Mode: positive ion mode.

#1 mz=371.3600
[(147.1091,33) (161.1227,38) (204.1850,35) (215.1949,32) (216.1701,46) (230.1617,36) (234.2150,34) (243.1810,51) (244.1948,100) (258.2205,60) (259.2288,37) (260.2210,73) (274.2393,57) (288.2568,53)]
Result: No annotation. Elutes at 1693 s.

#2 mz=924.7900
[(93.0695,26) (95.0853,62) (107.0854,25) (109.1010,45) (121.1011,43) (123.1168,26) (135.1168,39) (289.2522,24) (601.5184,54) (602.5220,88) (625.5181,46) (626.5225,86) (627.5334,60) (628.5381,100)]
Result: Composition C59H104NO6+; not identified further. Class: Glycerolipids. The selected precursor is its M+2 isotope peak. Confidence 0.97. Elutes at 1631 s.

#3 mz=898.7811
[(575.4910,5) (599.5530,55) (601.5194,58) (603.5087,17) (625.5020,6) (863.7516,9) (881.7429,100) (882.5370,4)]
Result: Composition C57H104NO6+; not identified further. This scan alone may not settle the call. Elutes at 1630 s.

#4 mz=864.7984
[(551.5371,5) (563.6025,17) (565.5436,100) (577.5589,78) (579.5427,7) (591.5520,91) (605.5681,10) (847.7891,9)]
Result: Best ion formula, uncertain: C54H106NO6+. This scan alone may not settle the call. Elutes at 1687 s.

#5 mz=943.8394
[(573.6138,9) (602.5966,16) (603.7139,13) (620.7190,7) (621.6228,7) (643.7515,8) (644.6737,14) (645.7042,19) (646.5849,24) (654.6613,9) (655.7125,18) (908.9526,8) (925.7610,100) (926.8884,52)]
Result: Best ion formula, uncertain: C59H111N2O6+. Another ion of the same compound would help confirm this. Elutes at 1677 s.

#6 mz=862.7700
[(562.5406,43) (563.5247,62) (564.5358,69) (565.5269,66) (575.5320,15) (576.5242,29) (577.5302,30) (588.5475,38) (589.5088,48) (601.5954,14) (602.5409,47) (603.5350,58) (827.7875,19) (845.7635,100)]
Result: Best ion formula, uncertain: C54H102NO6+. The selected precursor is its M+2 isotope peak. Elutes at 1640 s.

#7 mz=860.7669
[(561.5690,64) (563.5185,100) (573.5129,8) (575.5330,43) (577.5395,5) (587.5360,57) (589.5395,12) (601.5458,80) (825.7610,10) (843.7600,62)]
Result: Best ion formula, uncertain: C54H102NO6+. Elutes at 1636 s.

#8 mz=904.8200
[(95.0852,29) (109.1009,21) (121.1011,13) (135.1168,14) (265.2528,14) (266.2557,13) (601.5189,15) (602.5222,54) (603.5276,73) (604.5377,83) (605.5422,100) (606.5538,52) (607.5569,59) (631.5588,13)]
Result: Composition C57H108NO6+; not identified further. The selected precursor is its M+2 isotope peak. Elutes at 1685 s.

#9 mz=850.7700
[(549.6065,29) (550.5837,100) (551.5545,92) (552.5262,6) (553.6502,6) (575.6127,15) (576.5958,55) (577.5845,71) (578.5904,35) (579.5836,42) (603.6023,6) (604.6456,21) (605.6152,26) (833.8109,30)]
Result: Best ion formula, uncertain: C53H102NO6+. The selected precursor is its M+2 isotope peak. Elutes at 1646 s.

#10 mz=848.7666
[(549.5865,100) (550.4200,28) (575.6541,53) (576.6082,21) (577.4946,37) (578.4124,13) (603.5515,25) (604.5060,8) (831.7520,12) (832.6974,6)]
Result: Best ion formula, uncertain: C53H102NO6+. Confidence 0.64. Elutes at 1644 s.
Assigned peaks: 576.6082 C39H78NO+; 550.4200 C33H58O6+•

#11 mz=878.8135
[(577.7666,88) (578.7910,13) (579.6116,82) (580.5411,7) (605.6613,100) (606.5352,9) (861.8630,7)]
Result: Likely formula C55H104O6 ([M+NH4]+, ion C55H108NO6+). Elutes at 1700 s.

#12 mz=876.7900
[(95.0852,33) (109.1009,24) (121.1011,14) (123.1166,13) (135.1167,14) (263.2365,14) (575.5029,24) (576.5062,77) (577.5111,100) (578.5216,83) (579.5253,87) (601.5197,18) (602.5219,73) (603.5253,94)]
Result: Best ion formula, uncertain: C55H104NO6+. The selected precursor is its M+2 isotope peak. Elutes at 1655 s.

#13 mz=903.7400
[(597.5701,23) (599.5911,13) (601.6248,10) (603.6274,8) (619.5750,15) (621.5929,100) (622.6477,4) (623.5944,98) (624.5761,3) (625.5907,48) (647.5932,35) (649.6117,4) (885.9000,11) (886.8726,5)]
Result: Likely formula C57H100O6 ([M+Na]+, ion C57H100NaO6+). Class: Glycerolipids. This scan alone may not settle the call. Confidence 0.92. Elutes at 1634 s.
Assigned peaks: 623.5944 C40H79O4+; 619.5750 C42H76NaO+

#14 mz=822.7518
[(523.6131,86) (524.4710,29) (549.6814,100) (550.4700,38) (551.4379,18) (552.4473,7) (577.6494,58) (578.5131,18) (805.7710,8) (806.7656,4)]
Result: Best ion formula, uncertain: C51H100NO6+. Elutes at 1645 s.

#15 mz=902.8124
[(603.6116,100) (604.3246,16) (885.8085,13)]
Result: Composition C57H108NO6+; not identified further. Elutes at 1671 s.

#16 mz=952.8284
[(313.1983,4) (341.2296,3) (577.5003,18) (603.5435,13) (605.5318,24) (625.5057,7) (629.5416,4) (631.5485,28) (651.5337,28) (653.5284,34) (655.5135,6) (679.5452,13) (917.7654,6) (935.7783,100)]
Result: Composition C61H110NO6+; not identified further. This scan alone may not settle the call. Some main peaks are unassigned, so the spectrum may be mixed. Elutes at 1669 s.

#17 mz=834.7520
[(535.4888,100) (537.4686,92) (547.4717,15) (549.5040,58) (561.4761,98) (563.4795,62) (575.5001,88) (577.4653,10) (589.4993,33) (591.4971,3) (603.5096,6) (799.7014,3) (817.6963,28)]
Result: Composition C52H100NO6+; not identified further. Elutes at 1633 s.

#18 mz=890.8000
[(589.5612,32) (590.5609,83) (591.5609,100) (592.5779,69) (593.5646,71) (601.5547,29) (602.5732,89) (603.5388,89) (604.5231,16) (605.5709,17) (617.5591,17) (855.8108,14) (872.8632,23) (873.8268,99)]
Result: Best ion formula, uncertain: C56H106NO6+. The selected precursor is its M+2 isotope peak. Confidence 0.69. Elutes at 1667 s.

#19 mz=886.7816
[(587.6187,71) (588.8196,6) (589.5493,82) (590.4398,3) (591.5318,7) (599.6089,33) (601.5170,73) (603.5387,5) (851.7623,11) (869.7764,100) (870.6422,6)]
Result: Composition C56H104NO6+; not identified further. Elutes at 1637 s.

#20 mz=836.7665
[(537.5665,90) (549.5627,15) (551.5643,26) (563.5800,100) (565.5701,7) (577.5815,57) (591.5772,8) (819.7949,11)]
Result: Best ion formula, uncertain: C52H102NO6+. This scan alone may not settle the call. Elutes at 1663 s.

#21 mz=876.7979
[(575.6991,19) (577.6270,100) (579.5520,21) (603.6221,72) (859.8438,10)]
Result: Composition C55H106NO6+; not identified further. This scan alone may not settle the call. Elutes at 1682 s.

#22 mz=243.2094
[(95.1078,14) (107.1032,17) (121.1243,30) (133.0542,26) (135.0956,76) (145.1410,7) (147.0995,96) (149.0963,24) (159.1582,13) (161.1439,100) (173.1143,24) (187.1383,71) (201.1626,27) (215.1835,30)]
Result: Composition C18H27+; not identified further. This scan alone may not settle the call. Some main peaks are unassigned, so the spectrum may be mixed. Elutes at 1698 s.

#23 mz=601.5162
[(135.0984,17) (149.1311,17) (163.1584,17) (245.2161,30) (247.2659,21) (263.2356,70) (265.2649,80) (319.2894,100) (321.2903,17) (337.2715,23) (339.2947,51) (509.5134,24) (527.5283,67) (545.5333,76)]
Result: Best ion formula, uncertain: C39H69O4+. Some main peaks are unassigned, so the spectrum may be mixed. Elutes at 1652 s.

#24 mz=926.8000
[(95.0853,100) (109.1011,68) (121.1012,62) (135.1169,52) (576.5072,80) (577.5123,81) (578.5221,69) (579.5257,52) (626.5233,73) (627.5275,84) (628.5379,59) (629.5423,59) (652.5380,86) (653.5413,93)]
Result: Best ion formula, uncertain: C59H106NO6+. Class: Glycerolipids. The selected precursor is its M+2 isotope peak. Confidence 0.89. Elutes at 1638 s.

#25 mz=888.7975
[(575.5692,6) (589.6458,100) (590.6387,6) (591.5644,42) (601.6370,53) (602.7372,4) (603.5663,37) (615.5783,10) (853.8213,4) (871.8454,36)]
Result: Best ion formula, uncertain: C56H106NO6+. Elutes at 1661 s.

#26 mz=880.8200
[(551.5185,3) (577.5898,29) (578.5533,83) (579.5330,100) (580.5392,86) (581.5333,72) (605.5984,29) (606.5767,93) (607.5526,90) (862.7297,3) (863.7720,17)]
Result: Best ion formula, uncertain: C55H108NO6+. The selected precursor is its M+2 isotope peak. Confidence 0.74. Elutes at 1702 s.

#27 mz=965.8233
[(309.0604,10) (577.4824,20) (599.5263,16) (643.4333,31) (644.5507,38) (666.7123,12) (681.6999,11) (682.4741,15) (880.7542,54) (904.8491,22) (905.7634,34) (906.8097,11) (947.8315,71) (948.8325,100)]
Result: Best ion formula, uncertain: C61H109N2O6+. Another ion of the same compound would help confirm this. Elutes at 1643 s.

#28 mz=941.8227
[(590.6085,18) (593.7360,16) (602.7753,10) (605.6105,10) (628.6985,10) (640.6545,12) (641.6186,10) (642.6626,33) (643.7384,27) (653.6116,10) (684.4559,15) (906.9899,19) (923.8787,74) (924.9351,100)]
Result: Best ion formula, uncertain: C59H109N2O6+. Another ion of the same compound would help confirm this. Elutes at 1650 s.

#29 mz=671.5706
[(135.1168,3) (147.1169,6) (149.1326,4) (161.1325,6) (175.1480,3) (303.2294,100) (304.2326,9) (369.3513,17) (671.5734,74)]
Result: Tentatively the lipid CE 18:2 (C45H76O2, [M+Na]+). Confidence 0.58. Elutes at 1692 s.
Assigned peaks: 671.5734 precursor; 369.3513 C27H45+; 303.2294 C18H32NaO2+; 161.1325 C12H17+; 147.1169 C11H15+

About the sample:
Sample origin: Homo sapiens
Acquired on: LTQ Velos ETD
This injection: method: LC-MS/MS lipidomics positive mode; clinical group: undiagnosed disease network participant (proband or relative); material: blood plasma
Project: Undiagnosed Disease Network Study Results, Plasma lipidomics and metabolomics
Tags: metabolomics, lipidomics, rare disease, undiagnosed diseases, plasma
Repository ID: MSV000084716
